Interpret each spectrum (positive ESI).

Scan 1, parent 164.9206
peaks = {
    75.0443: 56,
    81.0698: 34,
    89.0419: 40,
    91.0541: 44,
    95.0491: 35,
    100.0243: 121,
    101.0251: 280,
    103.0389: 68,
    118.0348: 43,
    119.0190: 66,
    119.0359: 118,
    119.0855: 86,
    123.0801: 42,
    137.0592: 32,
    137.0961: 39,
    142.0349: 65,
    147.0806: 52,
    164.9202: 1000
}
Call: No confident match or formula. Observed at 40 s.

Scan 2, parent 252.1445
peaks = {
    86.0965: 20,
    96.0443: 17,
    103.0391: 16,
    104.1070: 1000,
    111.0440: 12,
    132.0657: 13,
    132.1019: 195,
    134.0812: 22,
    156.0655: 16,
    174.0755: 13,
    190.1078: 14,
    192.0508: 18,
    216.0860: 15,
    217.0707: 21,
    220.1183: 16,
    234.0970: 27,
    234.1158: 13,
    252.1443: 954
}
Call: Ion C10H22NO6+, likely [M]+ of C10H22NO6; structure open. Observed at 41 s.
Peak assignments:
  104.1070 C5H14NO+
  132.1019 C6H14NO2+
  252.1443 C10H22NO6+ (precursor)
Chance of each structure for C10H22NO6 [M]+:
  C[N+](C)(C)CCOC(=O)C(O)C(O)C(O)CO (in silico) 20%
  not listed 80%

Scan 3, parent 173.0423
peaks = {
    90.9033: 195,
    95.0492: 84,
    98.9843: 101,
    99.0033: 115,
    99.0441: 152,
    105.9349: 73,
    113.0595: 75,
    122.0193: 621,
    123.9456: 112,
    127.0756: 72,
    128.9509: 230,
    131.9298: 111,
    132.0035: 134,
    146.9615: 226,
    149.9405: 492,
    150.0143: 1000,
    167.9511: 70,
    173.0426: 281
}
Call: No confident match or formula. Observed at 42 s.

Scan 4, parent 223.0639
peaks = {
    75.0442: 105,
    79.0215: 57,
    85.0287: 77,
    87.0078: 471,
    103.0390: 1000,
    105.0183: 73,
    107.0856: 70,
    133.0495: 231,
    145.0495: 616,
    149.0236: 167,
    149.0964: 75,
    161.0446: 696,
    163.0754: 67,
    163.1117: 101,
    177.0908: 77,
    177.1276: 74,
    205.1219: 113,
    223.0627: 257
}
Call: Low-mass fragments fit 161.0446 C6H9O5+, 145.0495 C6H9O4+, 133.0495 C5H9O4+, 107.0856 C8H11+, 105.0183 C3H5O4+, 103.0390 C4H7O3+, 87.0078 C3H3O3+, 85.0287 C4H5O2+, 75.0442 C3H7O2+. Observed at 44 s.

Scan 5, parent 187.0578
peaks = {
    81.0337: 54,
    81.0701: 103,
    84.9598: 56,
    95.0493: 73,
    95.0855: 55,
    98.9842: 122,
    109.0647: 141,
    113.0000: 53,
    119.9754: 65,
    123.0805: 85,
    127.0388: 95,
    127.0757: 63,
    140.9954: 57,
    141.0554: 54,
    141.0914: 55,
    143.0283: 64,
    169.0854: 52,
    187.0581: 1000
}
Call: Ion formula probably C6H12NaO5+. A better scan would help confirm this. Observed at 44 s.

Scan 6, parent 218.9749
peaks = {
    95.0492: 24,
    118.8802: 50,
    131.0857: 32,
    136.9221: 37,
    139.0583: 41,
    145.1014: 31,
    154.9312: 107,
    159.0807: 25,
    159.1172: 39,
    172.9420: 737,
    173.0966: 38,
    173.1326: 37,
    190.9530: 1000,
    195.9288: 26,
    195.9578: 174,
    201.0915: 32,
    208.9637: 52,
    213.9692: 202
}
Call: Reads as inorganic or metal-containing ion. Observed at 45 s.

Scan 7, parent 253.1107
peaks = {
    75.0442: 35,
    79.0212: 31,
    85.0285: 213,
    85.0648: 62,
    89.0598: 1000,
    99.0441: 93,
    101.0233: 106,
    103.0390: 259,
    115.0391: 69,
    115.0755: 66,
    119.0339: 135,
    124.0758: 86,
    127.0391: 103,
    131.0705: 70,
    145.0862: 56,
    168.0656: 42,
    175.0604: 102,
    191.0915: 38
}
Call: Low-mass fragments fit 131.0705 C6H11O3+, 124.0758 C7H10NO+, 119.0339 C4H7O4+, 115.0755 C6H11O2+, 103.0390 C4H7O3+, 89.0598 C4H9O2+, 85.0648 C5H9O+. Often a marker: 89.0598 (polyethylene glycol unit); isomers are possible. Ranked ion formulas (unconfirmed): C10H21O5S+ 0.36. Observed at 56 s.

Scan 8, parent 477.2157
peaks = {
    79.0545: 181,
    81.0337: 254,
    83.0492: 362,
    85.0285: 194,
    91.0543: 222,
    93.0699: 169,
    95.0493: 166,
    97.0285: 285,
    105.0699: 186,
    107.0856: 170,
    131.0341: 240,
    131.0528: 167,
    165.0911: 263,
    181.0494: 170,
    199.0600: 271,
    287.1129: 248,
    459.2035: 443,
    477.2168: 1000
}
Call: Low-mass fragments fit 131.0341 C5H7O4+, 107.0856 C8H11+, 105.0699 C8H9+, 97.0285 C5H5O2+, 95.0493 C6H7O+, 93.0699 C7H9+, 91.0543 C7H7+, 85.0285 C4H5O2+, 83.0492 C5H7O+, 81.0337 C5H5O+, 79.0545 C6H7+. Often a marker: 91.0543 (benzyl or tropylium); isomers are possible. Ranked ion formulas (unconfirmed): C22H37O9S+ 0.33. Observed at 57 s.

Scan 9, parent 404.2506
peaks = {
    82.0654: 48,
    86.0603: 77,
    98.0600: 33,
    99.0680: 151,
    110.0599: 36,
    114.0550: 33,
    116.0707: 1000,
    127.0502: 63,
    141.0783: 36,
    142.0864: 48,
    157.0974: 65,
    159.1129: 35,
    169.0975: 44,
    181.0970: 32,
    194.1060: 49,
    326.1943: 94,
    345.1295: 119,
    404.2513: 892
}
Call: Low-mass fragments fit 157.0974 C7H13N2O2+, 127.0502 C5H7N2O2+, 116.0707 C5H10NO2+, 86.0603 C4H8NO+. Ranked ion formulas (unconfirmed): C17H34N5O6+ 0.23. Observed at 61 s.

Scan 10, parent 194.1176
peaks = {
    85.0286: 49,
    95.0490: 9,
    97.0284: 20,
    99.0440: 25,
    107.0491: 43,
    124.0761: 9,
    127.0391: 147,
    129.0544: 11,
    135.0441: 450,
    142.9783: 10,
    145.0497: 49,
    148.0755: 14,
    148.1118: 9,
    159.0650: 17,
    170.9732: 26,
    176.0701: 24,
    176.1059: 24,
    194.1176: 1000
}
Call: Neutral losses: C3H9N to 135.0441. Low-mass fragments fit 107.0491 C7H7O+, 99.0440 C5H7O2+, 85.0286 C4H5O2+. Observed at 65 s.

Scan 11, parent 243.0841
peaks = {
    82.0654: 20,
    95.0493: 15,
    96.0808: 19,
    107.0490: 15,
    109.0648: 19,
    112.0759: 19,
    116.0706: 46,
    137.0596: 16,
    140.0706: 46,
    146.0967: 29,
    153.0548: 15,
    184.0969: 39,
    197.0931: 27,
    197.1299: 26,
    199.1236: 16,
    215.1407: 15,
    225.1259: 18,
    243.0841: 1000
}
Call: Low-mass fragments fit 140.0706 C7H10NO2+, 112.0759 C6H10NO+, 107.0490 C7H7O+, 96.0808 C6H10N+, 82.0654 C5H8N+. Observed at 67 s.

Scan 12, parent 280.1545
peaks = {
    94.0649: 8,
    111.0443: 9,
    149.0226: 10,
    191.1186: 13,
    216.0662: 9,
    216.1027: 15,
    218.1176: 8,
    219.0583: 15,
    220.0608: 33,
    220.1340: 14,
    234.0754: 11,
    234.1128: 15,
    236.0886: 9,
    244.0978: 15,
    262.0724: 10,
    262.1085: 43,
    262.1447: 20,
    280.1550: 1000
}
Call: Ion formula probably C15H22NO4+. Observed at 77 s.

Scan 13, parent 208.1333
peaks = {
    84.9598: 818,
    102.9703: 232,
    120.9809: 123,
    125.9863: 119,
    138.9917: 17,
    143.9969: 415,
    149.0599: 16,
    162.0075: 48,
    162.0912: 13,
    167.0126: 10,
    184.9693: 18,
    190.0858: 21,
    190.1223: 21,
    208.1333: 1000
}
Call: Ion formula probably C12H18NO2+. Much of the strong signal is not assigned to this ion. Observed at 78 s.

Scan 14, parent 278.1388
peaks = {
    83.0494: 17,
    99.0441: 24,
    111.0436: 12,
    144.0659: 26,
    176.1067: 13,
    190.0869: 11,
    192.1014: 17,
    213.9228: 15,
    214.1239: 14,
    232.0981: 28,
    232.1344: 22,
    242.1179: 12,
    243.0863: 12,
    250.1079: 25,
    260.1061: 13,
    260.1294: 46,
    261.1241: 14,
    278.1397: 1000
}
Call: The ion is C15H20NO4+. Observed at 80 s.
Peak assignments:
  83.0494 C5H7O+
  99.0441 C5H7O2+
  111.0436 C6H7O2+
  144.0659 C6H10NO3+
  176.1067 C11H14NO+
  190.0869 C11H12NO2+ (loss of C4H8O2)
  192.1014 C11H14NO2+ (loss of C4H6O2)
  242.1179 C15H16NO2+ (loss of 2 H2O)
  250.1079 C13H16NO4+ (loss of C2H4)
  278.1397 C15H20NO4+ (precursor)

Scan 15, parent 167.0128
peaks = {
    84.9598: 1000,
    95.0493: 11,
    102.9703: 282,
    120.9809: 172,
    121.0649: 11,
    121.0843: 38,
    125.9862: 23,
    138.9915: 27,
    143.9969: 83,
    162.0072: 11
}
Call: Reads as inorganic or metal-containing ion. Observed at 86 s.

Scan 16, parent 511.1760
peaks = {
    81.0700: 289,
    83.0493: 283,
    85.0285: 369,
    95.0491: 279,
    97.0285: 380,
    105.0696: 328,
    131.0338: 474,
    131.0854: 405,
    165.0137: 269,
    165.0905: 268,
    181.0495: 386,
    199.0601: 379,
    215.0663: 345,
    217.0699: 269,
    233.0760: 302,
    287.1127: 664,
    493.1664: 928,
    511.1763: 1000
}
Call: Neutral losses: H2O to 493.1664. Low-mass fragments fit 131.0854 C10H11+, 105.0696 C8H9+, 97.0285 C5H5O2+, 95.0491 C6H7O+, 85.0285 C4H5O2+, 83.0493 C5H7O+, 81.0700 C6H9+. Observed at 90 s.

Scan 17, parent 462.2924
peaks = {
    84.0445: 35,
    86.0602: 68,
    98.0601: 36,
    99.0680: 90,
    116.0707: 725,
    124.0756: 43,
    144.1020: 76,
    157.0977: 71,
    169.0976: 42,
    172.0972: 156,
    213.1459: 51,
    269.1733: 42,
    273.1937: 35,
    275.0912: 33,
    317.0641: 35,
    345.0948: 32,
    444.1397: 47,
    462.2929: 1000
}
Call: Low-mass fragments fit 172.0972 C8H14NO3+, 169.0976 C8H13N2O2+, 157.0977 C7H13N2O2+, 144.1020 C7H14NO2+, 124.0756 C7H10NO+, 116.0707 C5H10NO2+, 86.0602 C4H8NO+. Observed at 98 s.

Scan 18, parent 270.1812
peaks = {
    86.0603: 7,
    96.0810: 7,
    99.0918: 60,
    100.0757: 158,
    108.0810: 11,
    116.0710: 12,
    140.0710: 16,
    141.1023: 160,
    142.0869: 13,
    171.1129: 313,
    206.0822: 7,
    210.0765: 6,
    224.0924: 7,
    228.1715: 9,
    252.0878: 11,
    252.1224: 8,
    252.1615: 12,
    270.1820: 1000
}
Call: Ion formula probably C13H24N3O3+. Observed at 99 s.
Peak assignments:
  99.0918 C5H11N2+
  100.0757 C5H10NO+
  140.0710 C7H10NO2+
  141.1023 C7H13N2O+
  142.0869 C7H12NO2+
  171.1129 C8H15N2O2+ (loss of C5H9NO)
  270.1820 C13H24N3O3+ (precursor)

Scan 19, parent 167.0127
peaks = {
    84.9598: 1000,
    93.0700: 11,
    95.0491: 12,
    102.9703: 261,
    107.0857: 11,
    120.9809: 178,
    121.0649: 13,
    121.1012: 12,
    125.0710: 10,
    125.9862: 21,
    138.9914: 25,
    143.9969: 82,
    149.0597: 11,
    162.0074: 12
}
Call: Reads as inorganic or metal-containing ion. Observed at 113 s.

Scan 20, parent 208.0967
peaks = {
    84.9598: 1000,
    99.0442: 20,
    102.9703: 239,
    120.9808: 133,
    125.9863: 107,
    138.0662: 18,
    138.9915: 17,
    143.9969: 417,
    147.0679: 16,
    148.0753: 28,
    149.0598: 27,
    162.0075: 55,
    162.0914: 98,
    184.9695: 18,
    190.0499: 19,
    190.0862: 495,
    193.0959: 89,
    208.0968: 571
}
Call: The ion is C11H14NO3+. A better scan would help confirm this. Observed at 113 s.

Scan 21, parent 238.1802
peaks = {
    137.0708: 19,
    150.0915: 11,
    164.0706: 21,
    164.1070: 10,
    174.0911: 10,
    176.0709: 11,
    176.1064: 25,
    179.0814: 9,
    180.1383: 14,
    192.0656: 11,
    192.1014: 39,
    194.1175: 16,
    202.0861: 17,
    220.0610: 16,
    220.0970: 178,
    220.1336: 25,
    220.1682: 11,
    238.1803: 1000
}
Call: Low-mass fragments fit 164.1070 C10H14NO+, 150.0915 C9H12NO+. Observed at 114 s.

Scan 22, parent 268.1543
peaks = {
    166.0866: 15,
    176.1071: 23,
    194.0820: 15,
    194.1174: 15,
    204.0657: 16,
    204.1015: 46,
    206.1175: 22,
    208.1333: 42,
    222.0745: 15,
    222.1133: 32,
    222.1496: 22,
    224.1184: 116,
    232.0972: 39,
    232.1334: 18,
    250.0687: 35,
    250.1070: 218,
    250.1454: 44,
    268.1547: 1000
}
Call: The ion is C14H22NO4+. Observed at 119 s.

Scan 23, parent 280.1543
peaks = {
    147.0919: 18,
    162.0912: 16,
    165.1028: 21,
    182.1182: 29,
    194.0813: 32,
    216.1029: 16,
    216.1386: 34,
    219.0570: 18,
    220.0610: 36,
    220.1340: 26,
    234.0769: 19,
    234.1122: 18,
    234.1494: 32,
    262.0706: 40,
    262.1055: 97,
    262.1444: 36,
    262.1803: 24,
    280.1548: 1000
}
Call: Ion formula probably C15H22NO4+. Observed at 121 s.
Peak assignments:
  162.0912 C10H12NO+
  182.1182 C10H16NO2+ (loss of C5H6O2)
  194.0813 C10H12NO3+ (loss of C5H10O)
  216.1029 C13H14NO2+ (loss of C2H8O2)
  216.1386 C14H18NO+ (loss of CH2O2 + H2O)
  220.1340 C13H18NO2+ (loss of C2H4O2)
  234.1122 C13H16NO3+ (loss of C2H6O)
  234.1494 C14H20NO2+ (loss of CH2O2)
  262.1444 C15H20NO3+ (loss of H2O)
  280.1548 C15H22NO4+ (precursor)

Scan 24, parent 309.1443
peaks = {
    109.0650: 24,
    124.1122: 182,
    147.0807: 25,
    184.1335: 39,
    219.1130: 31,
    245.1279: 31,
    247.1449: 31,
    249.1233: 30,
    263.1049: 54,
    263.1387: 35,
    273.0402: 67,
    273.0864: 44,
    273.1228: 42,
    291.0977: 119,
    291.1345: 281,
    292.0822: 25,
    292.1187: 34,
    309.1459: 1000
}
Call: The ion is C15H21N2O5+. A better scan would help confirm this. Observed at 122 s.
Peak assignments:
  109.0650 C7H9O+
  124.1122 C8H14N+
  147.0807 C10H11O+
  184.1335 C10H18NO2+
  219.1130 C12H15N2O2+ (loss of C3H6O3)
  245.1279 C14H17N2O2+ (loss of CH2O2 + H2O)
  247.1449 C14H19N2O2+ (loss of CH2O3)
  249.1233 C13H17N2O3+ (loss of C2H4O2)
  263.1387 C14H19N2O3+ (loss of CH2O2)
  273.1228 C15H17N2O3+ (loss of 2 H2O)
  291.1345 C15H19N2O4+ (loss of H2O)
  292.1187 C15H18NO5+ (loss of NH3)
  309.1459 C15H21N2O5+ (precursor)

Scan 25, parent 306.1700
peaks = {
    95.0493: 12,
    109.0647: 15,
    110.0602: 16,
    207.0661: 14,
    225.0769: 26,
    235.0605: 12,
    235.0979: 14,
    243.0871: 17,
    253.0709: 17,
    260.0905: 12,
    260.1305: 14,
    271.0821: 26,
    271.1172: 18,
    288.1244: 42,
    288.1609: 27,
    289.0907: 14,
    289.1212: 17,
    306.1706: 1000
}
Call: Ion formula probably C17H24NO4+. Observed at 123 s.

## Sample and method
Source given for the study: environmental samples
Instrument: Q Exactive
Study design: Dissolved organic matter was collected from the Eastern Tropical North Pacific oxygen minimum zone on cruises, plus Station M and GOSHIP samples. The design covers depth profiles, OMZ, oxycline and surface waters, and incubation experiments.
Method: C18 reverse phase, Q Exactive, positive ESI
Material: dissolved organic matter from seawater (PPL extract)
Extract: solid phase extraction (PPL), methanol
Title: Lab ETNP 2017 and 2018
